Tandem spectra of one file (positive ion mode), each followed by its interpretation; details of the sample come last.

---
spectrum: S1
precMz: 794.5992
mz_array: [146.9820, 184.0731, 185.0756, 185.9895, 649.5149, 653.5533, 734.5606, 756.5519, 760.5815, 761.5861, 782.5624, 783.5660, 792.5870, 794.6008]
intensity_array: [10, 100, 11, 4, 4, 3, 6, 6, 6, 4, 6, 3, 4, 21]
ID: C46H85NO7P+; most likely C46H84NO7P as [M+H]+. No structure assigned. This scan alone may not settle the call. Retention time: 11.4 min.

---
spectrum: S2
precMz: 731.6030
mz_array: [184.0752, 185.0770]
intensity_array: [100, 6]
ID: Ion formula probably C41H84N2O6P+. Class: Sphingolipids. This scan alone may not settle the call. Retention time: 11.4 min.

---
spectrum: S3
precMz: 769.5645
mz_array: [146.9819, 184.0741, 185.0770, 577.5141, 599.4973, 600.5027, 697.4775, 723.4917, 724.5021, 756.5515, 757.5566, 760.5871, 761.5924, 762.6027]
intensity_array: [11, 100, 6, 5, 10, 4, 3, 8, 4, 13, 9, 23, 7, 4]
ion: [null, null, null, null, null, null, null, null, "C39H76KNO6P+", null, null, null, null, null]
ID: Likely the lipid SM 36:1;O2 (C41H83N2O6P, [M+K]+). This ion alone may not settle the call. Retention time: 11.5 min.

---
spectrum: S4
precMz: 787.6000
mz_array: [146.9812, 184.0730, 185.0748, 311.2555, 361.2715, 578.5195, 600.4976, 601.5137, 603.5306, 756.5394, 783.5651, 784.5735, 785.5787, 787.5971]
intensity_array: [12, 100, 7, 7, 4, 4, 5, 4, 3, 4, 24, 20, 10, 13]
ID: Ion formula probably C44H85NO8P+. What was isolated is the M+1 isotope of that ion. Retention time: 11.5 min.

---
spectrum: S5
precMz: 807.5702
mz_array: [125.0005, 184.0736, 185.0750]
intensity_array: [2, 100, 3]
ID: Likely the lipid PC 38:6 (C46H80NO8P, [M+H]+). What was isolated is the M+1 isotope of that ion. Retention time: 11.5 min.

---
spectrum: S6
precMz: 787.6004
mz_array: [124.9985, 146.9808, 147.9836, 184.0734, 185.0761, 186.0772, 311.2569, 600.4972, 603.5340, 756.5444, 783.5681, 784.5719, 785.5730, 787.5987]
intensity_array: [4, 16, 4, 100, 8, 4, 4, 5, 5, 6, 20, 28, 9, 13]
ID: Ion formula probably C44H85NO8P+. What was isolated is the M+1 isotope of that ion. Retention time: 11.6 min.

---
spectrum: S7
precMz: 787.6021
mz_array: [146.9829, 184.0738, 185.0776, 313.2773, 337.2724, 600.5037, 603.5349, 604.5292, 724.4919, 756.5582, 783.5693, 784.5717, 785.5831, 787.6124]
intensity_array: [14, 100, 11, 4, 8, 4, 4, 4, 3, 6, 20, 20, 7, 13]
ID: Ion formula probably C44H85NO8P+. What was isolated is the M+1 isotope of that ion. Retention time: 11.6 min.

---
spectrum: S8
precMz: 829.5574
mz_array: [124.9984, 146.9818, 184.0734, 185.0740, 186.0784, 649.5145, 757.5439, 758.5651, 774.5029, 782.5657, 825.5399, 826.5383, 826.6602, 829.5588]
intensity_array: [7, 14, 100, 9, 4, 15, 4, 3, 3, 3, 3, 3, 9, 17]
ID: Likely the lipid PC 40:9 (C48H78NO8P, [M+H]+). What was isolated is the M+1 isotope of that ion. Retention time: 11.6 min.

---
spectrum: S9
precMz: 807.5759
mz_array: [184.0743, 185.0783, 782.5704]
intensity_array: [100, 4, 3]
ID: A weak lead: PC 38:6, C46H80NO8P, [M+H]+. What was isolated is the M+1 isotope of that ion. Retention time: 11.7 min.

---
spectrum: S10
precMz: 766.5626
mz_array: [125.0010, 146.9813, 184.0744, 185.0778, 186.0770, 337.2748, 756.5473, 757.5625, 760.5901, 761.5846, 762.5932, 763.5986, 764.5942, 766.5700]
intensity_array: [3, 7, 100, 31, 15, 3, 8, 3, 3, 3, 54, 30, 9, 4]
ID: Ion formula probably C40H81NO10P+. This scan alone may not settle the call. Retention time: 11.7 min.

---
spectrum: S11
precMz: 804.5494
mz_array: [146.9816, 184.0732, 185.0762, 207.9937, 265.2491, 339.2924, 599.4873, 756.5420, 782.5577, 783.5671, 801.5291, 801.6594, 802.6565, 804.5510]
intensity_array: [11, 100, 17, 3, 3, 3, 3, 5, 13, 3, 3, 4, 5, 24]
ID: C46H79NO8P+; most likely C46H78NO8P as [M+H]+. No structure assigned. This scan alone may not settle the call. Retention time: 11.7 min.

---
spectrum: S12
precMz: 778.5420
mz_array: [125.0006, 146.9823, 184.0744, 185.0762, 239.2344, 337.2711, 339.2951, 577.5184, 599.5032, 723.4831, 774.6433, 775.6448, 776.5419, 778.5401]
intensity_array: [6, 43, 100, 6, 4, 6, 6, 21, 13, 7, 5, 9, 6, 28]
ion: [null, null, null, null, null, "C21H37O3+", null, "C37H69O4+", "C39H67O4+", null, null, null, null, "precursor"]
ID: A weak lead: PC 36:6, C44H76NO8P, [M+H]+. This scan alone may not settle the call. Retention time: 11.9 min.

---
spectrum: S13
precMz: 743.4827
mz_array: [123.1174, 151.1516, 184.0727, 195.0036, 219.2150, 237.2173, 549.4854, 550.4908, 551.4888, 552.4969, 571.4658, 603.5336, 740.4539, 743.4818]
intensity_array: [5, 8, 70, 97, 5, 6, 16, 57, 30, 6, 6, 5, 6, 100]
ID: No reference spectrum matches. Candidate ion formulas, none certain: C38H73NaO10P+, score 0.16; C37H72KN2O10+, score 0.09. Retention time: 12.0 min.

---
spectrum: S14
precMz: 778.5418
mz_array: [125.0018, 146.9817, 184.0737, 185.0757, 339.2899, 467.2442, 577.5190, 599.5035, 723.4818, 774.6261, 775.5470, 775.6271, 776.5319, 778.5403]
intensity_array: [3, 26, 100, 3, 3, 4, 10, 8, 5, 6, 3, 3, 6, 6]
ion: [null, null, null, null, null, null, "C37H69O4+", "C39H67O4+", null, null, null, null, null, "precursor"]
ID: Ion formula probably C44H77NO8P+. This scan alone may not settle the call. Retention time: 12.0 min.

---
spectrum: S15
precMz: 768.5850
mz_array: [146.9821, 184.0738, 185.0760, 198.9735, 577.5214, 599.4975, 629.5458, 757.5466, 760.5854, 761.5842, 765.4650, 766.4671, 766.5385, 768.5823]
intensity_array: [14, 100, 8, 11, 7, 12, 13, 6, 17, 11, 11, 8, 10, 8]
ion: [null, null, null, null, "C37H69O4+", null, null, null, null, null, null, null, null, "precursor"]
ID: Ion formula probably C44H83NO7P+. Class: Glycerophospholipids. Retention time: 12.0 min.

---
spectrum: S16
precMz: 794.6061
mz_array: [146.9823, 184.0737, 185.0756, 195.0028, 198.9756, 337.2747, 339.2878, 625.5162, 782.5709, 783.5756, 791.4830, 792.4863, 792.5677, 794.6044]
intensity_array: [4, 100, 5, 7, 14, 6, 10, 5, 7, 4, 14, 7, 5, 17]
ion: [null, null, null, null, null, "C21H37O3+", "C21H39O3+", null, null, null, null, null, null, "precursor"]
ID: C46H85NO7P+; most likely C46H84NO7P as [M+H]+. No structure assigned. Class: Glycerophospholipids. Retention time: 12.1 min.

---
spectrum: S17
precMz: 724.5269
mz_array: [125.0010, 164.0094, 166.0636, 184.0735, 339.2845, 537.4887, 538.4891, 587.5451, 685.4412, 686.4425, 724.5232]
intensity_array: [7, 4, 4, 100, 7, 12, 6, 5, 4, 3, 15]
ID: Ion formula probably C39H76NNaO7P+. This ion alone may not settle the call. Retention time: 12.2 min.

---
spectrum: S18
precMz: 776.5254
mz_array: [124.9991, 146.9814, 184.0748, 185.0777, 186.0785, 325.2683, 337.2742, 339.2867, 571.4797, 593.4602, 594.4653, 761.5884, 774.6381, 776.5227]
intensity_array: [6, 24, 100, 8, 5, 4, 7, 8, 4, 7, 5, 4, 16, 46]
ion: [null, null, null, null, null, null, "C21H37O3+", "C21H39O3+", null, null, null, null, null, "precursor"]
ID: A weak lead: PC 36:7, C44H74NO8P, [M+H]+. This scan alone may not settle the call. Retention time: 12.2 min.

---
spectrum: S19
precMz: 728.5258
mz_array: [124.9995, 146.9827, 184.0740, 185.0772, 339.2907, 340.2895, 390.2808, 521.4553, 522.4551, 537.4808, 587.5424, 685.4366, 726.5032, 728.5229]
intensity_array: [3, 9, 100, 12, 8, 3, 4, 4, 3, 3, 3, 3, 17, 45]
ion: [null, null, null, null, "C21H39O3+", null, null, null, null, null, null, null, null, "precursor"]
ID: Ion formula probably C40H75NO8P+. This scan alone may not settle the call. Retention time: 12.2 min.

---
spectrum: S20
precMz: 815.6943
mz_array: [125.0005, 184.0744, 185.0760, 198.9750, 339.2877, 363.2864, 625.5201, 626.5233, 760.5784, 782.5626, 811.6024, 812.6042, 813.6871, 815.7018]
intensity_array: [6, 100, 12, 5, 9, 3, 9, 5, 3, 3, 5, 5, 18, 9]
ion: [null, null, null, null, "C21H39O3+", null, null, null, null, null, null, null, null, "precursor"]
ID: Likely the lipid SM 42:1;O2 (C47H95N2O6P, [M+H]+). Retention time: 12.2 min.

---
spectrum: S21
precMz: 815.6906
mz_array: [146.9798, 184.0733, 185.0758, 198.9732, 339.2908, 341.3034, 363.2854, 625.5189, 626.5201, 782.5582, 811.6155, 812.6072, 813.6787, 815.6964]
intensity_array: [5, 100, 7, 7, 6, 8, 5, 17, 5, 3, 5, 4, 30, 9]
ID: Likely the lipid SM 42:2;O2 (C47H93N2O6P, [M+H]+). What was isolated is the M+2 isotope of that ion. Retention time: 12.2 min.

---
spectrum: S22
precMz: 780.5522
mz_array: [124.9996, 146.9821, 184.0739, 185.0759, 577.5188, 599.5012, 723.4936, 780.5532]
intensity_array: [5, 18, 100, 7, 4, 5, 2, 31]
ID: Ion formula probably C42H80NNaO8P+. Class: Glycerophospholipids. Retention time: 12.3 min.

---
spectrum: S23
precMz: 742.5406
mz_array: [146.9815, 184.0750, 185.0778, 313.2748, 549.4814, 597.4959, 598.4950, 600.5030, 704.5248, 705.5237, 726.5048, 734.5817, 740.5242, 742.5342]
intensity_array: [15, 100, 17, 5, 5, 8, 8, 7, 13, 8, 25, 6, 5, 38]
ion: [null, null, null, "C19H37O3+", null, null, "C35H69NO4P+", null, "C38H75NO8P+", null, "C40H73NO8P+", null, null, "precursor"]
ID: Ion formula probably C41H77NO8P+. Retention time: 12.4 min.

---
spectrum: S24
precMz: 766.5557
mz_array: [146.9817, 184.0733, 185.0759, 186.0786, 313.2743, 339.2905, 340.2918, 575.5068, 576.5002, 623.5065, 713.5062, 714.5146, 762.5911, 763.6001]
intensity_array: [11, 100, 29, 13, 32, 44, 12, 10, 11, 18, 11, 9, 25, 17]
ion: [null, null, null, null, "C19H37O3+", "C21H39O3+", null, "C37H67O4+", null, null, "C40H74O8P+", null, null, null]
ID: Ion formula probably C40H81NO10P+. Retention time: 12.5 min.

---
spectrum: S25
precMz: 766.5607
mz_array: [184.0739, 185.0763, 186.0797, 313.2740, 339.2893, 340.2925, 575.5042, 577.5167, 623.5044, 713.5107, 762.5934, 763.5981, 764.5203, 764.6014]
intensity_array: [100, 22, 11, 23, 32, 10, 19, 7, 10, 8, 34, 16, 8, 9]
ion: [null, null, null, "C19H37O3+", "C21H39O3+", null, "C37H67O4+", null, null, "C40H74O8P+", null, null, null, null]
ID: Ion formula probably C40H81NO10P+. Retention time: 12.5 min.

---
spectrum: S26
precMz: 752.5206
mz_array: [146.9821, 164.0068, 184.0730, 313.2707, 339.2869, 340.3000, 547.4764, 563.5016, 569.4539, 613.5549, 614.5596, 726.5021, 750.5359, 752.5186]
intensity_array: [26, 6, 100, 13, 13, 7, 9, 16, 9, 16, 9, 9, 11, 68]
ion: [null, "C2H8NNaO4P+", null, null, null, null, "C35H63O4+", null, null, "C39H74NaO3+", null, null, null, "precursor"]
ID: Ion formula probably C40H76NNaO8P+. Class: Glycerophospholipids. Retention time: 12.5 min.

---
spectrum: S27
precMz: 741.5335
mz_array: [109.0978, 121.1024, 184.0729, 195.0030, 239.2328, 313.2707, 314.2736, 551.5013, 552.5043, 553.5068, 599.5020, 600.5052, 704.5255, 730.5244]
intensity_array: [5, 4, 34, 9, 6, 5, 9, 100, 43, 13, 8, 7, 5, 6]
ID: Ion formula probably C41H75NO8P+. Retention time: 12.6 min.

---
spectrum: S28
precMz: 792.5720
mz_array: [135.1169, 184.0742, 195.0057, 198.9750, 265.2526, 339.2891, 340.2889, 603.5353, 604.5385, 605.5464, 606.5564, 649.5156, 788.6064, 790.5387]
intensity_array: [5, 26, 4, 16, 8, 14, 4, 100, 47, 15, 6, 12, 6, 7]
ion: ["C10H15+", null, null, null, "C18H33O+", "C21H39O3+", null, "C39H71O4+", null, null, "C35H77NO4P+", "C36H74O7P+", null, null]
ID: Ion formula probably C42H83NO10P+. This scan alone may not settle the call. Retention time: 12.8 min.

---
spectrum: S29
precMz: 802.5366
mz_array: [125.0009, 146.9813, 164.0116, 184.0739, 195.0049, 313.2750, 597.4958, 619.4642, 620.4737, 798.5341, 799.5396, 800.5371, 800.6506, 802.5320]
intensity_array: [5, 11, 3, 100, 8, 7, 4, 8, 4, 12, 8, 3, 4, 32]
ion: [null, null, null, null, null, "C19H37O3+", null, null, null, null, null, null, null, "precursor"]
ID: Ion formula probably C44H78NNaO8P+. This scan alone may not settle the call. Retention time: 12.8 min.

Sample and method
Organism: Homo sapiens
Instrument: maXis
Study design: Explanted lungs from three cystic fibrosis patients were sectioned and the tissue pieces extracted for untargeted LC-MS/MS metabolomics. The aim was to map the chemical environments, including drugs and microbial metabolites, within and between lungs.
Extract: ethyl acetate:methanol:water 2:2:1
Material: lung tissue
Clinical group: cystic fibrosis
Data set: Cystic Fibrosis Human lung tissue
Tags: cystic fibrosis, human tissue, lung
MassIVE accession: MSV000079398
